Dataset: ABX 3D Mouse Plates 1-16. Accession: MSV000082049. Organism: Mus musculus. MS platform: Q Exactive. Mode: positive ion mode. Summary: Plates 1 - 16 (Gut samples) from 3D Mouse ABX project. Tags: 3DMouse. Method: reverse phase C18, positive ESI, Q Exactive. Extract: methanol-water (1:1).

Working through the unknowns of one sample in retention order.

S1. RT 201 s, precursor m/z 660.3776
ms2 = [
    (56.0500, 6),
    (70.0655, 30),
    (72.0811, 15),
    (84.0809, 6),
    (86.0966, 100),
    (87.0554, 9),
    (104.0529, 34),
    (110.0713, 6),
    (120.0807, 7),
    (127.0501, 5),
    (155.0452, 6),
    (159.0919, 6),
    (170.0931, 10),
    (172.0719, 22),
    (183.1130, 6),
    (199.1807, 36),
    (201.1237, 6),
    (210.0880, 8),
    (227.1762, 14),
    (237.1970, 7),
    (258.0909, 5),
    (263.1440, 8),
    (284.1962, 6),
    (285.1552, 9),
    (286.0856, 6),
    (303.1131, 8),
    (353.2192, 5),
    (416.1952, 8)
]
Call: By mass alone: 172.0719 C6H10N3O3+, 159.0919 C10H11N2+, 155.0452 C6H7N2O3+, 127.0501 C5H7N2O2+, 120.0807 C8H10N+, 110.0713 C5H8N3+, 87.0554 C3H7N2O+, 86.0966 C5H12N+, 84.0809 C5H10N+, 72.0811 C4H10N+, 70.0655 C4H8N+, 56.0500 C3H6N+. No confident formula. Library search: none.

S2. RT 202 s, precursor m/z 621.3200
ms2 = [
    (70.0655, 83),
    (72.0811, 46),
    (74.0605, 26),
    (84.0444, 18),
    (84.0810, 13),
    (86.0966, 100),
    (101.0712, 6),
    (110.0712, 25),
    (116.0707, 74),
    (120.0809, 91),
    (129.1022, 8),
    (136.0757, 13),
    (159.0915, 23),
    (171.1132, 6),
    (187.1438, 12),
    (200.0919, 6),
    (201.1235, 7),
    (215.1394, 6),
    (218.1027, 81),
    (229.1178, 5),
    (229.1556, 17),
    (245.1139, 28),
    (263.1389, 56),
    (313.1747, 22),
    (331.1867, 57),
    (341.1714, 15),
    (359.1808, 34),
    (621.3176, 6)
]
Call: By mass alone: 171.1132 C8H15N2O2+, 159.0915 C10H11N2+, 136.0757 C8H10NO+, 129.1022 C6H13N2O+, 120.0809 C8H10N+, 116.0707 C5H10NO2+, 110.0712 C5H8N3+, 101.0712 C4H9N2O+, 86.0966 C5H12N+, 84.0810 C5H10N+, 84.0444 C4H6NO+, 74.0605 C3H8NO+, 72.0811 C4H10N+, 70.0655 C4H8N+. No confident formula. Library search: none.

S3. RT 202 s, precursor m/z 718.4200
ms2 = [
    (70.0655, 100, "C4H8N+"),
    (72.0812, 32, "C4H10N+"),
    (84.0447, 14, "C4H6NO+"),
    (84.0809, 5, "C5H10N+"),
    (86.0966, 82, "C5H12N+"),
    (87.1000, 5),
    (91.9272, 4),
    (101.0712, 18),
    (102.0552, 7, "C4H8NO2+"),
    (110.0714, 11),
    (120.0812, 23, "C8H10N+"),
    (136.0760, 13, "C8H10NO+"),
    (143.1178, 20),
    (157.0978, 14),
    (167.0816, 22),
    (169.1336, 11),
    (171.1134, 18),
    (185.0928, 24),
    (187.1073, 11),
    (197.1286, 14),
    (201.1241, 6),
    (219.1502, 5),
    (272.1609, 15),
    (280.1655, 15),
    (298.1752, 7),
    (472.2758, 5, "C20H42NO11+")
]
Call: Ion formula probably C30H65NNaO16+. Another ion of the same compound would help confirm this.

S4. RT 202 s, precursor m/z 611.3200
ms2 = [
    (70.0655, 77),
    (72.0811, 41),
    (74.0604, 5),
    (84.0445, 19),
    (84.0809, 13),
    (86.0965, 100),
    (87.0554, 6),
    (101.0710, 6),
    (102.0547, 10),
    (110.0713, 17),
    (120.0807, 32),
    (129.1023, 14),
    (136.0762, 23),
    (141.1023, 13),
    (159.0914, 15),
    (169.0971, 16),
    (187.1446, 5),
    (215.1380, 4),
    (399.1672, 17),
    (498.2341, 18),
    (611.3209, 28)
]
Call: By mass alone: 169.0971 C8H13N2O2+, 159.0914 C10H11N2+, 141.1023 C7H13N2O+, 136.0762 C8H10NO+, 129.1023 C6H13N2O+, 120.0807 C8H10N+, 110.0713 C5H8N3+, 102.0547 C4H8NO2+, 101.0710 C4H9N2O+, 87.0554 C3H7N2O+, 86.0965 C5H12N+, 84.0809 C5H10N+, 84.0445 C4H6NO+, 74.0604 C3H8NO+, 72.0811 C4H10N+, 70.0655 C4H8N+. No confident formula. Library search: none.

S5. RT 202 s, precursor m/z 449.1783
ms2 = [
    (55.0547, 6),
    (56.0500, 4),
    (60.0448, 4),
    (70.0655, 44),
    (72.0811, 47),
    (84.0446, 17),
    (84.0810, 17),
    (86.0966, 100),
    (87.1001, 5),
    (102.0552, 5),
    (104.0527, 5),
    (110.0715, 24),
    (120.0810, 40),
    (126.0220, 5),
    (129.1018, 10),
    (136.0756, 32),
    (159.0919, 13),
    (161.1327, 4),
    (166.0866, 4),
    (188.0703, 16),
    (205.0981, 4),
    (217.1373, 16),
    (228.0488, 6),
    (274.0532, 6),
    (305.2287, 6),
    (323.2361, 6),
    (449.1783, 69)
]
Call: By mass alone: 159.0919 C10H11N2+, 136.0756 C8H10NO+, 120.0810 C8H10N+, 110.0715 C5H8N3+, 86.0966 C5H12N+, 84.0810 C5H10N+, 84.0446 C4H6NO+, 72.0811 C4H10N+, 70.0655 C4H8N+, 55.0547 C4H7+. No confident formula. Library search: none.

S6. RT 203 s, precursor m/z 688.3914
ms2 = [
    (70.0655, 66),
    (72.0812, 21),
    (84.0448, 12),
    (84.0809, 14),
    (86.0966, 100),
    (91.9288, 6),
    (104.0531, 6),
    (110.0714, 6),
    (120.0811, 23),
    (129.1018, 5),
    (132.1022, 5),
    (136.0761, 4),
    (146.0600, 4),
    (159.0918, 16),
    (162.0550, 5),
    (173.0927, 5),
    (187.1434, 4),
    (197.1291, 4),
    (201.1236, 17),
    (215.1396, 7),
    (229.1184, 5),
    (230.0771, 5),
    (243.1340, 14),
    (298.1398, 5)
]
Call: By mass alone: 159.0918 C10H11N2+, 132.1022 C6H14NO2+, 120.0811 C8H10N+, 110.0714 C5H8N3+, 86.0966 C5H12N+, 84.0809 C5H10N+, 84.0448 C4H6NO+, 72.0812 C4H10N+, 70.0655 C4H8N+. Candidate ion formulas, none certain: C35H54N5O9+ (score 0.09, explains 93%). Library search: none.

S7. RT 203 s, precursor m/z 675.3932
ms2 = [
    (60.0448, 11, "C2H6NO+"),
    (70.0655, 9, "C4H8N+"),
    (74.0604, 6, "C3H8NO+"),
    (84.0446, 11, "C4H6NO+"),
    (86.0966, 85, "C5H12N+"),
    (102.0551, 49, "C4H8NO2+"),
    (110.0714, 5, "C5H8N3+"),
    (116.0707, 12, "C5H10NO2+"),
    (143.0816, 15, "C6H11N2O2+"),
    (161.0923, 15, "C6H13N2O3+"),
    (171.0766, 100, "C7H11N2O3+"),
    (189.0872, 27, "C7H13N2O4+"),
    (197.1285, 9, "C10H17N2O2+"),
    (199.1806, 16, "C11H23N2O+"),
    (213.0869, 5, "C9H13N2O4+"),
    (215.1393, 15, "C10H19N2O3+"),
    (227.1758, 12, "C12H23N2O2+"),
    (231.0979, 9, "C9H15N2O5+"),
    (243.1341, 18, "C11H19N2O4+"),
    (245.1864, 11, "C12H25N2O3+"),
    (272.1251, 5, "C11H18N3O5+"),
    (300.1189, 62, "C12H18N3O6+"),
    (318.1298, 47, "C12H20N3O7+"),
    (403.2177, 4),
    (413.2043, 11, "C18H29N4O7+"),
    (431.2137, 27, "C18H31N4O8+"),
    (508.2765, 5, "C23H42NO11+ loss of C7H13N5"),
    (544.2983, 6, "C24H42N5O9+ loss of C6H13NO2")
]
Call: Likely formula C30H54N6O11 ([M+H]+, ion C30H55N6O11+). Likely class: Carboxylic acids and derivatives.

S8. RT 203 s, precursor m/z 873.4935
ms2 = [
    (70.0655, 40, "C4H8N+"),
    (72.0811, 63, "C4H10N+"),
    (84.0441, 6, "C4H6NO+"),
    (84.0806, 5, "C5H10N+"),
    (86.0966, 100, "C5H12N+"),
    (87.0440, 4, "C4H7O2+"),
    (120.0810, 7, "C8H10N+"),
    (129.1019, 4, "C6H13N2O+"),
    (133.0859, 5, "C6H13O3+"),
    (162.0550, 4, "C9H8NO2+"),
    (183.1134, 6, "C9H15N2O2+"),
    (185.1643, 38, "C10H21N2O+"),
    (187.1447, 10, "C9H19N2O2+"),
    (192.1808, 4),
    (197.1293, 10, "C10H17N2O2+"),
    (201.1239, 9, "C9H17N2O3+"),
    (213.1598, 8, "C11H21N2O2+"),
    (215.1397, 10, "C10H19N2O3+"),
    (217.0818, 8, "C8H13N2O5+"),
    (222.9811, 5),
    (225.1236, 8, "C11H17N2O3+"),
    (229.1186, 21, "C10H17N2O4+"),
    (245.0767, 44, "C9H13N2O6+"),
    (253.2268, 4, "C15H29N2O+"),
    (327.9550, 5),
    (328.1865, 19, "C15H26N3O5+"),
    (358.1606, 18),
    (441.1996, 6)
]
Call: Ion formula probably C39H69N8O14+.

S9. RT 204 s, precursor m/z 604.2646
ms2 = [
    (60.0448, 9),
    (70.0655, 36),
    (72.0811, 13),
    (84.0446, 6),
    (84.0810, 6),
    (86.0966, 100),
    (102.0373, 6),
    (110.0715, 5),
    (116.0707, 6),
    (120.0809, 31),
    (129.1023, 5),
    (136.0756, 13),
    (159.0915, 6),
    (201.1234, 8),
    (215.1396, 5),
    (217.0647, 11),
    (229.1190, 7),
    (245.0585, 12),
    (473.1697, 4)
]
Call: By mass alone: 159.0915 C10H11N2+, 136.0756 C8H10NO+, 129.1023 C6H13N2O+, 120.0809 C8H10N+, 116.0707 C5H10NO2+, 86.0966 C5H12N+, 84.0810 C5H10N+, 84.0446 C4H6NO+, 72.0811 C4H10N+, 70.0655 C4H8N+, 60.0448 C2H6NO+. Candidate ion formulas, none certain: C33H38N3O8+ (score 0.10, explains 96%). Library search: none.

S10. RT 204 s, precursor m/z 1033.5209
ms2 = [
    (70.0655, 100, "C4H8N+"),
    (72.0810, 5, "C4H10N+"),
    (86.0966, 27, "C5H12N+"),
    (91.9293, 13),
    (101.0709, 4, "C4H9N2O+"),
    (136.0758, 46, "C8H10NO+"),
    (185.0924, 18, "C8H13N2O3+"),
    (186.0877, 18, "C7H12N3O3+"),
    (213.0868, 37, "C9H13N2O4+"),
    (265.1186, 33, "C13H17N2O4+"),
    (269.1244, 16),
    (270.1098, 25, "C12H12N7O+"),
    (287.1349, 35),
    (293.1133, 31, "C14H17N2O5+"),
    (301.1140, 15),
    (311.0987, 4),
    (380.1543, 5),
    (398.1692, 25, "C17H20N9O3+"),
    (497.2251, 4),
    (548.5031, 5),
    (602.2485, 4),
    (628.3326, 14)
]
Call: Likely formula C47H72N10O16 ([M+H]+, ion C47H73N10O16+).

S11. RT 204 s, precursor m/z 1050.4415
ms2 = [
    (86.0965, 15, "C5H12N+"),
    (120.0808, 81, "C8H10N+"),
    (121.0841, 4),
    (136.0758, 100, "C8H10NO+"),
    (207.1133, 15, "C11H15N2O2+"),
    (235.1083, 5, "C12H15N2O3+"),
    (263.1030, 5, "C13H15N2O4+"),
    (283.1445, 25, "C17H19N2O2+"),
    (311.1373, 5, "C14H15N8O+"),
    (320.1240, 5, "C15H18N3O5+"),
    (332.1233, 5),
    (385.1859, 5),
    (426.1671, 4),
    (865.4762, 5)
]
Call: Ion formula probably C49H64N9O17+.

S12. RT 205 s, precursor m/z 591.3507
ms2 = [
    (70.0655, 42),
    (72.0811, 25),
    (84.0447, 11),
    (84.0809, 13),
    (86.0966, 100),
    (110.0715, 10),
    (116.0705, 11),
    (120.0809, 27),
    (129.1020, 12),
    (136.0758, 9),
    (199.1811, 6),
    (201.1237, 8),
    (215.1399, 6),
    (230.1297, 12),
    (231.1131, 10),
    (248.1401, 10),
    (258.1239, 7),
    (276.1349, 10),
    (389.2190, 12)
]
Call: By mass alone: 136.0758 C8H10NO+, 120.0809 C8H10N+, 116.0705 C5H10NO2+, 110.0715 C5H8N3+, 86.0966 C5H12N+, 84.0809 C5H10N+, 84.0447 C4H6NO+, 72.0811 C4H10N+, 70.0655 C4H8N+. Candidate ion formulas, none certain: C29H47N6O7+ (score 0.09, explains 100%). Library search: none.

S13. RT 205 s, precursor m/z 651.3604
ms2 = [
    (70.0655, 12, "C4H8N+"),
    (86.0965, 47, "C5H12N+"),
    (116.0707, 45, "C5H10NO2+"),
    (120.0808, 20, "C8H10N+"),
    (194.1176, 11, "C11H16NO2+"),
    (198.0913, 15, "C13H12NO+"),
    (212.1282, 43, "C11H18NO3+"),
    (228.1022, 22, "C14H14NO2+"),
    (229.1549, 29, "C11H21N2O3+"),
    (230.1388, 15, "C11H20NO4+"),
    (233.1651, 17, "C14H21N2O+"),
    (246.1126, 14, "C14H16NO3+"),
    (261.1599, 18, "C15H21N2O2+"),
    (264.1230, 69, "C14H18NO4+"),
    (282.1329, 11, "C14H20NO5+"),
    (311.1751, 92, "C19H23N2O2+"),
    (339.1706, 42, "C20H23N2O3+"),
    (341.1863, 100, "C20H25N2O3+"),
    (342.1898, 12),
    (351.1706, 13, "C21H23N2O3+"),
    (359.1970, 76, "C20H27N2O4+"),
    (369.1816, 51, "C21H25N2O4+"),
    (377.2077, 19, "C20H29N2O5+"),
    (387.1919, 38, "C21H27N2O5+"),
    (405.2021, 12, "C21H29N2O6+"),
    (452.2546, 27, "C28H36O5+•"),
    (482.2653, 35, "C29H38O6+•"),
    (500.2751, 12, "C27H38N3O6+ loss of C5H13NO4")
]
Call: Ion formula probably C32H51N4O10+.

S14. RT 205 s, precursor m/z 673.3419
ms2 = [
    (70.0655, 78, "C4H8N+"),
    (72.0811, 70, "C4H10N+"),
    (84.0446, 15, "C4H6NO+"),
    (84.0809, 12, "C5H10N+"),
    (86.0966, 95, "C5H12N+"),
    (87.0555, 11, "C3H7N2O+"),
    (110.0716, 12, "C5H8N3+"),
    (113.0711, 6, "C5H9N2O+"),
    (120.0809, 17, "C8H10N+"),
    (129.1022, 25, "C6H13N2O+"),
    (136.0761, 30, "C8H10NO+"),
    (138.0531, 21, "C5H9NNaO2+"),
    (159.0914, 12, "C10H11N2+"),
    (201.1240, 18, "C9H17N2O3+"),
    (206.0788, 6, "C9H13NNaO3+"),
    (267.1693, 11),
    (301.1524, 13, "C15H22N2NaO3+"),
    (304.1150, 11),
    (319.1637, 20, "C15H24N2NaO4+"),
    (364.2202, 12, "C17H31N3NaO4+"),
    (368.2328, 6, "C22H30N3O2+"),
    (414.2352, 24),
    (456.2489, 14),
    (511.2893, 41, "C26H40N4NaO5+ loss of C6H10O5"),
    (512.2884, 13),
    (553.2974, 31),
    (637.3216, 6),
    (673.3423, 100, "precursor")
]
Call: Ion formula probably C32H50N4NaO10+.

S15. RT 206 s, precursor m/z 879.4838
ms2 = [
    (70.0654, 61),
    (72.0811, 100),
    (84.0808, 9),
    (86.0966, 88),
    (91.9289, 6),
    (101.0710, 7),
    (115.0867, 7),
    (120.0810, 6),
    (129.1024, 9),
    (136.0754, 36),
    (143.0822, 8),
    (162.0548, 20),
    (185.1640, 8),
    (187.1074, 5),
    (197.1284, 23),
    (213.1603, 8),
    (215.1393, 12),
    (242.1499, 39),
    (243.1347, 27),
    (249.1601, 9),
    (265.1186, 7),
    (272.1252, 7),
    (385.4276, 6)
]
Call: By mass alone: 143.0822 C6H11N2O2+, 129.1024 C6H13N2O+, 120.0810 C8H10N+, 115.0867 C5H11N2O+, 101.0710 C4H9N2O+, 86.0966 C5H12N+, 84.0808 C5H10N+, 72.0811 C4H10N+, 70.0654 C4H8N+. No confident formula. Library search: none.

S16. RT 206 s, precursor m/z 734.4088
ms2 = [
    (60.0448, 9, "C2H6NO+"),
    (70.0654, 47, "C4H8N+"),
    (72.0811, 40, "C4H10N+"),
    (84.0445, 15, "C4H6NO+"),
    (84.0808, 6, "C5H10N+"),
    (86.0966, 100, "C5H12N+"),
    (102.0551, 7, "C4H8NO2+"),
    (106.0498, 18, "C3H8NO3+"),
    (110.0712, 9, "C5H8N3+"),
    (120.0808, 73, "C8H10N+"),
    (129.1021, 4, "C6H13N2O+"),
    (136.0757, 20, "C8H10NO+"),
    (169.0974, 7, "C8H13N2O2+"),
    (186.1238, 21, "C8H16N3O2+"),
    (214.1188, 9, "C9H16N3O3+"),
    (215.1389, 7, "C10H19N2O3+"),
    (226.0821, 13, "C9H12N3O4+"),
    (233.1650, 46, "C14H21N2O+"),
    (243.1344, 7, "C11H19N2O4+"),
    (244.0925, 14, "C9H14N3O5+"),
    (261.1601, 16, "C15H21N2O2+"),
    (343.1613, 7),
    (504.2472, 7)
]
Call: Ion formula probably C35H56N7O10+.

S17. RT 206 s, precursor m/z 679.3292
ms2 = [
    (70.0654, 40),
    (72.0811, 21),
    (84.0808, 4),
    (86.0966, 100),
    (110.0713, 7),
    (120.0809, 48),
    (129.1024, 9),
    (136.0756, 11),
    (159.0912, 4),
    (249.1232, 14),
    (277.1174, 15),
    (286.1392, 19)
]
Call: By mass alone: 136.0756 C8H10NO+, 129.1024 C6H13N2O+, 120.0809 C8H10N+, 110.0713 C5H8N3+, 86.0966 C5H12N+, 72.0811 C4H10N+, 70.0654 C4H8N+. No confident formula. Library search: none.

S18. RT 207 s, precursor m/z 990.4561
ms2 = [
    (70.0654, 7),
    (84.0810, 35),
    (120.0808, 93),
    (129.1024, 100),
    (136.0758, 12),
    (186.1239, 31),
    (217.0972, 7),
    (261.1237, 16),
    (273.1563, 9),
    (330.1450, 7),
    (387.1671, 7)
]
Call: By mass alone: 136.0758 C8H10NO+, 129.1024 C6H13N2O+, 120.0808 C8H10N+, 84.0810 C5H10N+, 70.0654 C4H8N+. No confident formula. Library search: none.

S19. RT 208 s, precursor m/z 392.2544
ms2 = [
    (70.0655, 17, "C4H8N+"),
    (72.0810, 5, "C4H10N+"),
    (86.0966, 100, "C5H12N+"),
    (120.0808, 89, "C8H10N+"),
    (149.0233, 9, "C8H5O3+"),
    (199.1809, 18, "C11H23N2O+ loss of C10H11NO3"),
    (233.1651, 43, "C14H21N2O+ loss of C7H13NO3"),
    (245.1863, 5, "C12H25N2O3+ loss of C9H9NO"),
    (261.1583, 10)
]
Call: [M+H]+ of C21H33N3O4; a weak lead is Leu-Phe-Ile, CCC(C)C(NC(=O)C(Cc1ccccc1)NC(=O)C(N)CC(C)C)C(=O)O or something close to it. Likely class: Polypeptides.
Possible structures for C21H33N3O4 [M+H]+ (probability): 0.09 Ile-Phe-Ile, CCC(C)C(N)C(=O)NC(Cc1ccccc1)C(=O)NC(C(=O)O)C(C)CC; 0.07 Leu-Phe-Ile, CCC(C)C(NC(=O)C(Cc1ccccc1)NC(=O)C(N)CC(C)C)C(=O)O; 0.05 Leu-Phe-Leu, CC(C)CC(N)C(=O)NC(Cc1ccccc1)C(=O)NC(CC(C)C)C(=O)O; 0.03 Ile-Phe-Leu, CCC(C)C(N)C(=O)NC(Cc1ccccc1)C(=O)NC(CC(C)C)C(=O)O; 0.76 not listed
